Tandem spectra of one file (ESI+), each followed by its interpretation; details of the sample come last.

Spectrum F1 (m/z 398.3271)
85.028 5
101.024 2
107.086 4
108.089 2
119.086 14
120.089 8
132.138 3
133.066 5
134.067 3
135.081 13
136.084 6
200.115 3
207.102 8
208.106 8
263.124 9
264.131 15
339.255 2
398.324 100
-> Best ion formula, uncertain: C23H44NO4+. Retention 64 s.

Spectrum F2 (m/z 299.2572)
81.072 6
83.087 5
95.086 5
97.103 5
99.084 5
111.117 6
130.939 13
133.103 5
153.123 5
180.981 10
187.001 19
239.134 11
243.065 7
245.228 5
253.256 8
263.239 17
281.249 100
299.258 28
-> Composition C18H35O3+; not identified further. A better scan would help confirm this. Retention 57 s.
Peak formulas, by exact mass: m/z 95.086 C7H11+; m/z 111.117 C8H15+; m/z 245.228 C18H29+ (loss of 3 H2O); m/z 263.239 C18H31O+ (loss of 2 H2O); m/z 281.249 C18H33O2+ (loss of H2O); m/z 299.258 C18H35O3+ precursor
Candidates for C18H34O3 [M+H]+, with the chance of each: FA 18:1+1O, CCCCCCCCC1OC1CCCCCCCC(=O)O (0.25); 10-Oxooctadecanoic acid, CCCCCCCCC(=O)CCCCCCCCC(=O)O (0.16); 4-Oxooctadecanoic acid, CCCCCCCCCCCCCCC(=O)CCC(=O)O (0.03); other (0.56)

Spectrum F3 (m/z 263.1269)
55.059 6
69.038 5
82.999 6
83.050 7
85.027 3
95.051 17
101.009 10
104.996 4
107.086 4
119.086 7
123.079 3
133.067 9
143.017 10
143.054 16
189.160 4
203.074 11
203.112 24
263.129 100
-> Composition C15H19O4+; not identified further. A better scan would help confirm this. Retention 63 s.

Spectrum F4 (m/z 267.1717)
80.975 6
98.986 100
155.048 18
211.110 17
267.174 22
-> Composition C12H28O4P+; not identified further. Possibly formed in the source. Some main peaks are unassigned, so the spectrum may be mixed. Retention 60 s.

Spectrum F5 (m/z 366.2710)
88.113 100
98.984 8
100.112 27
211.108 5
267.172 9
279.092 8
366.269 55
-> Fragments with one fitting formula: 100.112 C6H14N+, 88.113 C5H14N+. Retention 66 s.

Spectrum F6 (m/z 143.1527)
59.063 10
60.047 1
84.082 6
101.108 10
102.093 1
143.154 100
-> C8H19N2+; most likely C8H18N2 as [M+H]+. No structure assigned. Retention 63 s.

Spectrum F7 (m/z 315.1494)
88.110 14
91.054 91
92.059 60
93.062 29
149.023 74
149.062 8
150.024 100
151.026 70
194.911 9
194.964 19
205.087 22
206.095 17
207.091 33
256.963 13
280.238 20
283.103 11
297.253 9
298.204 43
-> Best ion formula, uncertain: C19H21O4+. What was isolated is the M+2 isotope of that ion. Retention 60 s.

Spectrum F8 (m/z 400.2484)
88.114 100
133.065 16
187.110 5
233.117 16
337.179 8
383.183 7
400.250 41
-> Best ion formula, uncertain: C22H35NNaO4+. This ion alone may not settle the call. Some main peaks are unassigned, so the spectrum may be mixed. Retention 64 s.

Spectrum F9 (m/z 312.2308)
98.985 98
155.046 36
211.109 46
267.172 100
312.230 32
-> C14H35NO4P+; most likely C14H31O4P as [M+NH4]+. No structure assigned. Class: Organic phosphoric acids and derivatives. Retention 66 s.
Peak formulas, by exact mass: m/z 98.985 H4O4P+; m/z 155.046 C4H12O4P+; m/z 211.109 C8H20O4P+; m/z 267.172 C12H28O4P+ (loss of C2H7N); m/z 312.230 C14H35NO4P+ precursor
Candidates for C14H31O4P [M+NH4]+, with the chance of each: dibutyl hexyl phosphate, CCCCCCOP(=O)(OCCCC)OCCCC (0.11); butyl ethyl octyl phosphate, CCCCCCCCOP(=O)(OCC)OCCCC (0.04); other (0.85)

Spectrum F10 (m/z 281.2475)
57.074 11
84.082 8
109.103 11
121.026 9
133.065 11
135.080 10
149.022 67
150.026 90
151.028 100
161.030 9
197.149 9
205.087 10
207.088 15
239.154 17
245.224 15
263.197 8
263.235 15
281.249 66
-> Best ion formula, uncertain: C18H33O2+. A better scan would help confirm this. Some main peaks are unassigned, so the spectrum may be mixed. Retention 63 s.

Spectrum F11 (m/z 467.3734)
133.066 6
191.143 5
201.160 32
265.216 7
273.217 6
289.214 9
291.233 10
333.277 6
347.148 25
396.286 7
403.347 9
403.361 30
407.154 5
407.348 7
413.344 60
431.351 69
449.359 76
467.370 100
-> Best ion formula, uncertain: C28H51O5+. Retention 64 s.

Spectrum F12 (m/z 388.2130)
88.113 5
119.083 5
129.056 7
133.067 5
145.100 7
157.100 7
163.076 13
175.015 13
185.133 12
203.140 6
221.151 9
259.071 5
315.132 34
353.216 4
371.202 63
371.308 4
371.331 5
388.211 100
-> Best ion formula, uncertain: C22H30NO5+. This spectrum alone may not be enough to confirm it. Retention 58 s.

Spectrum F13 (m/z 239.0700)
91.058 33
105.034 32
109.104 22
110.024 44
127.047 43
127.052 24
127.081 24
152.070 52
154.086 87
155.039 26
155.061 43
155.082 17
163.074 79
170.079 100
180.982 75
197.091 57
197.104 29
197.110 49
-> Unknown. Retention 63 s.

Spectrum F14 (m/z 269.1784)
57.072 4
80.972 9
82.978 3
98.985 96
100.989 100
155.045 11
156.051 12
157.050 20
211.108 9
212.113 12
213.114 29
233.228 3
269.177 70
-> Best ion formula, uncertain: C12H28O4P+. What was isolated is the M+2 isotope of that ion. Retention 66 s.

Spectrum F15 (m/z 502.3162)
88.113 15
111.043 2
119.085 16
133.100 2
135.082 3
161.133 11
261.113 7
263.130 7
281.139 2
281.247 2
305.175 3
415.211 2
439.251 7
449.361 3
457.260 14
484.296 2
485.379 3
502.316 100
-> Mass differences fit C2H7N to 457.260. Ranked ion formulas (unconfirmed): C29H44NO6+ (79% of fragment height). Assuming C29H44NO6+: peaks explained: 457.260 C27H37O6+, 439.251 C27H35O5+, 415.211 C24H31O6+, 305.175 C18H25O4+, 281.247 C18H33O2+, 281.139 C15H21O5+, 263.130 C15H19O4+, 261.113 C15H17O4+, 161.133 C12H17+, 135.082 C9H11O+, 133.100 C10H13+, 119.085 C9H11+. Retention 61 s.

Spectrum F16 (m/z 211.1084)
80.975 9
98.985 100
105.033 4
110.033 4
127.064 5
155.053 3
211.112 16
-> C8H20O4P+; most likely C8H19O4P as [M+H]+. No structure assigned. Class: Organic phosphoric acids and derivatives. A better scan would help confirm this. Retention 63 s.
Peak formulas, by exact mass: m/z 98.985 H4O4P+; m/z 211.112 C8H20O4P+ precursor
Candidates for C8H19O4P [M+H]+, with the chance of each: Di-n-butyl phosphate, CCCCOP(=O)(O)OCCCC (0.12); other (0.88)

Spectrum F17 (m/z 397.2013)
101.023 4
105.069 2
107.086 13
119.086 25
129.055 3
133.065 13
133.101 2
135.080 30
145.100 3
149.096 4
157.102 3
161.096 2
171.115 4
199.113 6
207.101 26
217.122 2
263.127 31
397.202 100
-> Best ion formula, uncertain: C24H29O5+. Retention 68 s.
Peak formulas, by exact mass: m/z 101.023 C4H5O3+; m/z 105.069 C8H9+; m/z 107.086 C8H11+; m/z 119.086 C9H11+; m/z 129.055 C6H9O3+; m/z 133.065 C9H9O+; m/z 133.101 C10H13+; m/z 135.080 C9H11O+; m/z 149.096 C10H13O+; m/z 157.102 C12H13+; m/z 161.096 C11H13O+; m/z 199.113 C14H15O+; m/z 207.101 C12H15O3+; m/z 217.122 C14H17O2+; m/z 263.127 C15H19O4+; m/z 397.202 C24H29O5+ precursor
Candidates for C24H30O6 [M+H-H2O]+, with the chance of each: Dimethyldibenzylidene sorbitol, Cc1ccc(C2OC3COC(c4ccc(C)c(C)c4)OC3C(C(O)CO)O2)cc1C (0.10); Cc1cc(C)cc(C2OC3COC(c4cc(C)cc(C)c4)OC3C(C(O)CO)O2)c1 (0.03); other (0.87)

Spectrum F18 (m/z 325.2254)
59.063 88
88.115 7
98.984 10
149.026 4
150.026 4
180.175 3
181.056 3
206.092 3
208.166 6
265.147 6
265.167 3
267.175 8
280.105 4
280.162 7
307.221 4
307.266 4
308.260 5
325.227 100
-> Composition C14H34N2O4P+; not identified further. This ion alone may not settle the call. Retention 68 s.

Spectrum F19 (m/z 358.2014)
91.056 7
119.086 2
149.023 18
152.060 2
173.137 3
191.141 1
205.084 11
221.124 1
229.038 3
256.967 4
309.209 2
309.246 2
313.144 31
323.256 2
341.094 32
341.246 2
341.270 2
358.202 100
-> Mass differences fit C2H7N to 313.144. Fragments with one fitting formula: 119.086 C9H11+. Retention 63 s.

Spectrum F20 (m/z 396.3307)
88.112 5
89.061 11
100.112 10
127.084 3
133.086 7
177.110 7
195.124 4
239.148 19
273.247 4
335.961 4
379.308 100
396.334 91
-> Tentatively 2-[2-[2-[2-(2-decoxyethoxy)ethoxy]ethoxy]ethoxy]ethanol, CCCCCCCCCCOCCOCCOCCOCCOCCO or a related isomer (C20H42O6, [M+NH4]+). Class: Organooxygen compounds. Retention 71 s.
Peak formulas, by exact mass: m/z 89.061 C4H9O2+; m/z 133.086 C6H13O3+; m/z 195.124 C8H19O5+; m/z 239.148 C10H23O6+; m/z 379.308 C20H43O6+ (loss of NH3); m/z 396.334 C20H46NO6+ precursor
Candidates for C20H42O6 [M+NH4]+, with the chance of each: 2-[2-[2-[2-(2-decoxyethoxy)ethoxy]ethoxy]ethoxy]ethanol, CCCCCCCCCCOCCOCCOCCOCCOCCO (0.53); CC(C)CCCCCCCOCCOCCOCCOCCOCCO (0.08); CCCCCCC(C)CCOCCOCCOCCOCCOCCO (0.04); CC(C)CCCC(C)CCOCCOCCOCCOCCOCCO (0.03); CCCCCCCC(C)COCCOCCOCCOCCOCCO (0.03); other (0.29)

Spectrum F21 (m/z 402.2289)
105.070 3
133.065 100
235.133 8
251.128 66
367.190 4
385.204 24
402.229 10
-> Best ion formula, uncertain: C23H32NO5+. Retention 58 s.
Peak formulas, by exact mass: m/z 133.065 C9H9O+; m/z 235.133 C14H19O3+; m/z 251.128 C14H19O4+; m/z 367.190 C23H27O4+ (loss of H2O + NH3); m/z 385.204 C23H29O5+ (loss of NH3); m/z 402.229 C23H32NO5+ precursor

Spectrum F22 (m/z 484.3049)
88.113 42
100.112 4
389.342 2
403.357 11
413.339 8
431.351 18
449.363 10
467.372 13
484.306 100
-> Fragments with one fitting formula: 100.112 C6H14N+, 88.113 C5H14N+. Retention 56 s.

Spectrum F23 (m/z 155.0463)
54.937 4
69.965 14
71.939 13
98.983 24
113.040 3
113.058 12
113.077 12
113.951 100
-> Reads as inorganic or metal-containing ion. Retention 65 s.

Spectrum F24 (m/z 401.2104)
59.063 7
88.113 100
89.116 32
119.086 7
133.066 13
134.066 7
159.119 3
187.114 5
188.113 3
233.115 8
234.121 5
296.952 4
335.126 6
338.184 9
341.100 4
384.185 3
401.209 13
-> Fragments with one fitting formula: 119.086 C9H11+, 88.113 C5H14N+. Retention 61 s.

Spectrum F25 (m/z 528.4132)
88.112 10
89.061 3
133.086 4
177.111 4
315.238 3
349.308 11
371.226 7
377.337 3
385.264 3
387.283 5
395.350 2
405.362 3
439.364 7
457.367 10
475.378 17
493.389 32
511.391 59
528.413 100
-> Best ion formula, uncertain: C26H58NO9+. A better scan would help confirm this. Retention 69 s.

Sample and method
Organism: Homo sapiens
Treatment: rest
Method: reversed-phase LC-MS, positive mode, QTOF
Material: plasma
Clinical group: scleroderma with PAH
Data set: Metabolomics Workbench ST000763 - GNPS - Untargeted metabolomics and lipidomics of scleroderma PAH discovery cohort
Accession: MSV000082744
